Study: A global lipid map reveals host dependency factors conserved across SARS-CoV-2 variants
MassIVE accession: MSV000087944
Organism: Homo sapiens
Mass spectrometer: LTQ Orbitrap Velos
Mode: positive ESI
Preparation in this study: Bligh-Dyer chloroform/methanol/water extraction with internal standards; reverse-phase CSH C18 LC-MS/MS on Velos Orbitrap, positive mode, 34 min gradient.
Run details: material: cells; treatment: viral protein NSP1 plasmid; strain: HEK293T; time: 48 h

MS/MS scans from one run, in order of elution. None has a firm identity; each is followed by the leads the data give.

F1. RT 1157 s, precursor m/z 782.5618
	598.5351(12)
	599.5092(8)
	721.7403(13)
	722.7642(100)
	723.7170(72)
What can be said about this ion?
Best ion formula, uncertain: C42H80NNaO8P+. The selected precursor is its M+2 isotope peak.

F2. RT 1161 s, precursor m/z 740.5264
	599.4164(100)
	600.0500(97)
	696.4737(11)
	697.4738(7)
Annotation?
The ion is C41H75NO8P+. A better scan would help confirm this. Much of the strong signal is not assigned to this ion.

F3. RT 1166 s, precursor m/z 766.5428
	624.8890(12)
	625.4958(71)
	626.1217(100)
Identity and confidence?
The ion is C43H77NO8P+. A better scan would help confirm this. Much of the strong signal is not assigned to this ion.

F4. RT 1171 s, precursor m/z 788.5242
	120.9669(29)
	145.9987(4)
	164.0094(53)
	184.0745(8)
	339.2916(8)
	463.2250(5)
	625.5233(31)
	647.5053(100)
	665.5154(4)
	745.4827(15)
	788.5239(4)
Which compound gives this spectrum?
Best ion formula, uncertain: C43H76NNaO8P+.
Peak formulas, by exact mass: 788.5239 C43H76NNaO8P+ (precursor) | 745.4827 C41H71NaO8P+ | 625.5233 C41H69O4+ | 463.2250 C23H37NaO6P+ | 339.2916 C21H39O3+ | 164.0094 C2H8NNaO4P+

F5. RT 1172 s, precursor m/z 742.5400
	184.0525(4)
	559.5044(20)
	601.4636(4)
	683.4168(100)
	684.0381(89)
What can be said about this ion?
Best ion formula, uncertain: C39H78NNaO8P+. A better scan would help confirm this. Much of the strong signal is not assigned to this ion.

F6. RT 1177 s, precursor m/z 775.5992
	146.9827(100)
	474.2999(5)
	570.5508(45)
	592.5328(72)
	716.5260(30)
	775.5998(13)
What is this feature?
Best ion formula, uncertain: C42H84N2O8P+. Likely class: Glycerophospholipids. A better scan would help confirm this.
Peak formulas, by exact mass: 775.5998 C42H84N2O8P+ (precursor) | 716.5260 C39H75NO8P+ | 592.5328 C37H70NO4+ | 570.5508 C35H72NO4+ | 474.2999 C24H45NO6P+

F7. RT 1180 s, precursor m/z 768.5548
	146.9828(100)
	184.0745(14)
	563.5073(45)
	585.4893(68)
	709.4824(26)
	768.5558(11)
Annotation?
Ion C41H80NNaO8P+, likely [M+Na]+ of C41H80NO8P; structure open.
Peak formulas, by exact mass: 768.5558 C41H80NNaO8P+ (precursor) | 709.4824 C38H71NaO8P+ | 563.5073 C36H67O4+ | 146.9828 C2H5NaO4P+

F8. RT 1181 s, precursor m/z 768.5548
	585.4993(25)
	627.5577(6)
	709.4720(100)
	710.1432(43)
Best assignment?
Best ion formula, uncertain: C41H80NNaO8P+. A better scan would help confirm this.

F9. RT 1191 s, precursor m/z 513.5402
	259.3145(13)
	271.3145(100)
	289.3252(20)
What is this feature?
Likely inorganic or metal-containing ion. A better scan would help confirm this.

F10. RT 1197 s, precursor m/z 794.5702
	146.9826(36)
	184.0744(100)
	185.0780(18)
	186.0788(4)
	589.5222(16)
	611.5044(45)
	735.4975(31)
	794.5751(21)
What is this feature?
Best ion formula, uncertain: C43H82NNaO8P+.
Peak formulas, by exact mass: 794.5751 C43H82NNaO8P+ (precursor) | 735.4975 C40H73NaO8P+ | 589.5222 C38H69O4+ | 146.9826 C2H5NaO4P+

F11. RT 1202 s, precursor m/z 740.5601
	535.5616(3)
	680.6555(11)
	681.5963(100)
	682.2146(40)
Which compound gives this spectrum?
Best ion formula, uncertain: C40H80NNaO7P+. A better scan would help confirm this. Much of the strong signal is not assigned to this ion.

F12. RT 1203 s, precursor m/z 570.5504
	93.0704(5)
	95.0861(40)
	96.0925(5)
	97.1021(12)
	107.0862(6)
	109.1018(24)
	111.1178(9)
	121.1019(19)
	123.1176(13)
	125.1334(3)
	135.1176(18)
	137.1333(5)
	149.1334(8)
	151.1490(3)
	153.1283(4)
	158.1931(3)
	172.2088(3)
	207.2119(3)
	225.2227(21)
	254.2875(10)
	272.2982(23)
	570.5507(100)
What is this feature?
Small ions: 153.1283 C10H17O+, 151.1490 C11H19+, 149.1334 C11H17+, 137.1333 C10H17+, 135.1176 C10H15+, 125.1334 C9H17+, 123.1176 C9H15+, 121.1019 C9H13+, 111.1178 C8H15+, 109.1018 C8H13+, 107.0862 C8H11+, 97.1021 C7H13+, 95.0861 C7H11+, 93.0704 C7H9+.

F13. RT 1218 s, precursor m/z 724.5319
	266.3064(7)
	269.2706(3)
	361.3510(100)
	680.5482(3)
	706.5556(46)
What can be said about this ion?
Best ion formula, uncertain: C41H75NO7P+. A better scan would help confirm this. Much of the strong signal is not assigned to this ion.

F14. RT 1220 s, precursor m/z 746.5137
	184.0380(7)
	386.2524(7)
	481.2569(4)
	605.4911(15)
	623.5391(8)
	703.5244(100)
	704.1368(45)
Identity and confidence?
Best ion formula, uncertain: C41H74NNaO7P+. A better scan would help confirm this. Much of the strong signal is not assigned to this ion.

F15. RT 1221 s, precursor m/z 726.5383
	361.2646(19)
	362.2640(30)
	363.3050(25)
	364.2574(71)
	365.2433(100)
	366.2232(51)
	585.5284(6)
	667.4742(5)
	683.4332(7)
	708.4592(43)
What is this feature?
Best ion formula, uncertain: C41H75NO7P+. The selected precursor is its M+2 isotope peak.

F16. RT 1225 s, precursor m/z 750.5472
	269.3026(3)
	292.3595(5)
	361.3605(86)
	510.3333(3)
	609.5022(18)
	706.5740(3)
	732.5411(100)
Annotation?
Best ion formula, uncertain: C43H77NO7P+. A better scan would help confirm this.

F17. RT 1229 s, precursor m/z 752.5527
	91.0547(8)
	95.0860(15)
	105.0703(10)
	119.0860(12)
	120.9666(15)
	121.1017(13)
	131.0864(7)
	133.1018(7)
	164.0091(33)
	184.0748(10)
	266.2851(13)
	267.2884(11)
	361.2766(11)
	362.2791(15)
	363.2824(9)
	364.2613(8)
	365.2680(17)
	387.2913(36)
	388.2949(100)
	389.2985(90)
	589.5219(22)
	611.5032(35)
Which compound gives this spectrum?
Small ions: 133.1018 C10H13+, 131.0864 C10H11+, 121.1017 C9H13+, 119.0860 C9H11+, 105.0703 C8H9+, 95.0860 C7H11+, 91.0547 C7H7+.

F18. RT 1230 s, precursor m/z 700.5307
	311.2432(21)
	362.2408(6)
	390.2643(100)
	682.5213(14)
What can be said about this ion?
Best ion formula, uncertain: C39H75NO7P+. A better scan would help confirm this.

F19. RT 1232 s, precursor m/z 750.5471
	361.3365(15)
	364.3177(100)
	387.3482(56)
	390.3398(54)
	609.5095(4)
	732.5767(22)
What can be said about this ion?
Best ion formula, uncertain: C43H77NO7P+. A better scan would help confirm this.
Peak formulas, by exact mass: 390.3398 C25H44NO2+ | 387.3482 C23H47O4+ | 361.3365 C24H43NO+•

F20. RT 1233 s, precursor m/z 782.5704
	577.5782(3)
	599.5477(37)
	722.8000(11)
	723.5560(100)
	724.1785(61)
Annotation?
Tentatively the lipid PC 34:1 (C42H82NO8P, [M+Na]+).

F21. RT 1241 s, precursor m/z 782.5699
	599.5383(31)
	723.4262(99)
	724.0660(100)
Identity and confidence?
The ion is C42H82NNaO8P+. A better scan would help confirm this. Much of the strong signal is not assigned to this ion.

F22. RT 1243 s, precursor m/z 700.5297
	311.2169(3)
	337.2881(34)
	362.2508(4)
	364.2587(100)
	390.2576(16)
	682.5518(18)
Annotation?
Best ion formula, uncertain: C39H75NO7P+.
